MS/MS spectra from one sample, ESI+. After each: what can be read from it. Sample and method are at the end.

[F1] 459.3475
459.3433(12) (precursor)
457.3488(11)
457.2600(13)
223.1126(8) (C16H15O+)
181.0497(73) (C9H9O4+)
168.1805(7)
164.0441(23)
163.0380(100) (C9H7O3+)
114.1364(7)
111.1179(13) (C8H15+)
ID: C29H47O4+; most likely C29H46O4 as [M+H]+. No structure assigned. Confidence 0.78. Observed at 8.6 min.

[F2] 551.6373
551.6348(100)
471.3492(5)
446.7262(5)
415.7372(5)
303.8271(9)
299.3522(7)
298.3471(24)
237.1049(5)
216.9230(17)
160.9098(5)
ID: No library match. No formula scored well. Observed at 9.2 min.

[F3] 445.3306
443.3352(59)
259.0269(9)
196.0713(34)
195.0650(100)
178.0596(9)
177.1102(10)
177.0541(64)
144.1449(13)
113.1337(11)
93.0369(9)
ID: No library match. No formula scored well. By mass alone: 113.1337 C8H17+. Observed at 8.6 min.

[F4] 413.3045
411.3452(22)
397.2850(9)
166.0562(13)
165.0544(100) (C9H9O3+)
157.1067(10)
148.0518(15)
147.0445(76) (C9H7O2+)
96.0891(8)
95.0875(19)
81.0696(17) (C6H9+)
ID: Ion formula probably C27H41O3+. Confidence 0.88. Observed at 8.2 min.

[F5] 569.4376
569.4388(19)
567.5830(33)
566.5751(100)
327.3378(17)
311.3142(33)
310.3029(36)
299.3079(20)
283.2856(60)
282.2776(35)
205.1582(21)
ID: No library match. No formula scored well. Observed at 8.9 min.

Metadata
Sample origin: Homo sapiens
Mass spectrometer: impact
Study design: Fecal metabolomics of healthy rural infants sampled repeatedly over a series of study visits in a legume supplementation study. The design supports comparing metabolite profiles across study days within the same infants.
Material: feces
Method: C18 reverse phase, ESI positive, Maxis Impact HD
Extract: ethanol-water (9:1)
Time: day 18
Clinical group: healthy
Dataset: Malawi Legume Study
